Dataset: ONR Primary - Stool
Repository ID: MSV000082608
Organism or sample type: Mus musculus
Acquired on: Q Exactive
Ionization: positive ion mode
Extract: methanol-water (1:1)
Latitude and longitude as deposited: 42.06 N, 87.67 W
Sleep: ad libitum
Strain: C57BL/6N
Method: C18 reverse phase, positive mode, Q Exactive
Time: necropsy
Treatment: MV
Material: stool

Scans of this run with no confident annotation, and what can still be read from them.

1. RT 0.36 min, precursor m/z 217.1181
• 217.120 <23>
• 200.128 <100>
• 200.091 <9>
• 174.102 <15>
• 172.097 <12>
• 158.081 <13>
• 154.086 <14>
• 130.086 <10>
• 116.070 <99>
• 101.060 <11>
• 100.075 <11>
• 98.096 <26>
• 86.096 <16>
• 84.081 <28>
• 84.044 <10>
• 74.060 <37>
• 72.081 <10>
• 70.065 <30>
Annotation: Ion C9H17N2O4+, likely [M+H]+ of C9H16N2O4; structure open.
Chance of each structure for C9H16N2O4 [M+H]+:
- H-thr-pro-oh, CC(O)C(N)C(=O)N1CCCC1C(=O)O, p=0.46
- none of these, p=0.54
Fragment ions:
- 70.065 C4H8N+
- 72.081 C4H10N+
- 74.060 C3H8NO+
- 84.044 C4H6NO+
- 84.081 C5H10N+
- 86.096 C5H12N+
- 98.096 C6H12N+
- 100.075 C5H10NO+
- 101.060 C5H9O2+
- 116.070 C5H10NO2+
- 130.086 C6H12NO2+ (loss of C3H5NO2)
- 154.086 C8H12NO2+ (loss of CH5NO2)
- 158.081 C7H12NO3+ (loss of C2H5NO)
- 172.097 C8H14NO3+ (loss of CH3NO)
- 200.091 C9H14NO4+ (loss of NH3)
- 217.120 C9H17N2O4+ precursor

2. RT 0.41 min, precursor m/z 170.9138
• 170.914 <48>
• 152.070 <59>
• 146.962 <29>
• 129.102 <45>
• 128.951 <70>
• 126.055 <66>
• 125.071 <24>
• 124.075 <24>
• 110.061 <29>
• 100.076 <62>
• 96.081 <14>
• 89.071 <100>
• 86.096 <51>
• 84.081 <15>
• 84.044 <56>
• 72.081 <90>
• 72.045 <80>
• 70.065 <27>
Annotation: Formula: undetermined. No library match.

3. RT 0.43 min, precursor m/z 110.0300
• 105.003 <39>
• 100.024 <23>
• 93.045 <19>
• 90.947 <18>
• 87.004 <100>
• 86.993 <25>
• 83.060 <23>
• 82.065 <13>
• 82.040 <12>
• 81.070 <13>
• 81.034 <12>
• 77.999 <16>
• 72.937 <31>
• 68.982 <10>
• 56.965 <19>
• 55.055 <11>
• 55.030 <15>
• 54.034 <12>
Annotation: Formula: undetermined. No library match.

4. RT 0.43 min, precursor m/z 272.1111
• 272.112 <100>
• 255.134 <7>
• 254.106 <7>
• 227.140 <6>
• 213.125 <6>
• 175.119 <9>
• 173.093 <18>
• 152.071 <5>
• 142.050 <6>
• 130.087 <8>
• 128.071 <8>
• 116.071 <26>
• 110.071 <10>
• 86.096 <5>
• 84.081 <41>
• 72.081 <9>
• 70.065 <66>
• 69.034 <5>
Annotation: Small ions: 142.050 C6H8NO3+, 130.087 C6H12NO2+, 128.071 C6H10NO2+, 116.071 C5H10NO2+, 110.071 C5H8N3+, 86.096 C5H12N+, 84.081 C5H10N+, 72.081 C4H10N+, 70.065 C4H8N+, 69.034 C4H5O+. Candidate ion formulas, none certain: C12H18NO6+, score 0.19. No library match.

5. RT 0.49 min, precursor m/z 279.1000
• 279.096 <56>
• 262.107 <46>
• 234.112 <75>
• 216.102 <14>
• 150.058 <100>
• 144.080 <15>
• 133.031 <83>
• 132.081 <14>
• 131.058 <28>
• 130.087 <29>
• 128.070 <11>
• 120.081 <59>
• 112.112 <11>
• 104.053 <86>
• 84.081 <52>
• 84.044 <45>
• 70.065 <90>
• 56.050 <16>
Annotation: Losses from the precursor: C5H7NO3 to 150.058. Candidate ion formulas, none certain: C10H19N2O5S+, score 0.75. If right, neutral C10H18N2O5S, [M+H]+. Under C10H19N2O5S+: peaks explained: 150.058 C5H12NO2S+, 144.080 C10H10N+, 133.031 C5H9O2S+, 132.081 C9H10N+, 130.087 C6H12NO2+, 128.070 C6H10NO2+, 120.081 C8H10N+, 112.112 C7H14N+, 104.053 C4H10NS+, 84.081 C5H10N+, 84.044 C4H6NO+, 70.065 C4H8N+, 56.050 C3H6N+. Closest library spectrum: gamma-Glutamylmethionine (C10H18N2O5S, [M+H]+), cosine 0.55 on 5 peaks; too weak to name it.

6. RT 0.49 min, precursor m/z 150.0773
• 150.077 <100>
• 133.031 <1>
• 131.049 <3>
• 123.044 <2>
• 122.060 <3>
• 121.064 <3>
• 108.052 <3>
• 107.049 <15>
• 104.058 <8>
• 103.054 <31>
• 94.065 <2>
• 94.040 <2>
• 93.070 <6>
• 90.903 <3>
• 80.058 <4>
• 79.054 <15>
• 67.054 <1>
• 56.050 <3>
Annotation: Ion C6H8N5+, likely [M+H]+ of C6H7N5; structure open.

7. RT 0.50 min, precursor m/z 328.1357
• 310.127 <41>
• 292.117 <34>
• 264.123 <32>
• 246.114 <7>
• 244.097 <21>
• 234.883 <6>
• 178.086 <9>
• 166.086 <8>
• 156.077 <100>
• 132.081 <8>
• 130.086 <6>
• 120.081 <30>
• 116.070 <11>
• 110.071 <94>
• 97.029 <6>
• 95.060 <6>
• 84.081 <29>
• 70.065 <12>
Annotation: Small ions: 132.081 C9H10N+, 130.086 C6H12NO2+, 120.081 C8H10N+, 116.070 C5H10NO2+, 110.071 C5H8N3+, 97.029 C5H5O2+, 95.060 C5H7N2+, 84.081 C5H10N+, 70.065 C4H8N+. Formula: undetermined. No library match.

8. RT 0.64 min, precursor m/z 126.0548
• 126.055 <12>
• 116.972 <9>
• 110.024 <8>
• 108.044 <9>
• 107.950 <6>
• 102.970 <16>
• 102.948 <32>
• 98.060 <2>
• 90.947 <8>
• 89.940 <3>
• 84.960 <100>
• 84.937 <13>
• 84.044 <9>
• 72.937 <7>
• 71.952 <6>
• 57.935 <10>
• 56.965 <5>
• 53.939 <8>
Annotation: The ion is C6H8NO2+. This scan alone may not settle the call. Much of the strong signal is not assigned to this ion.
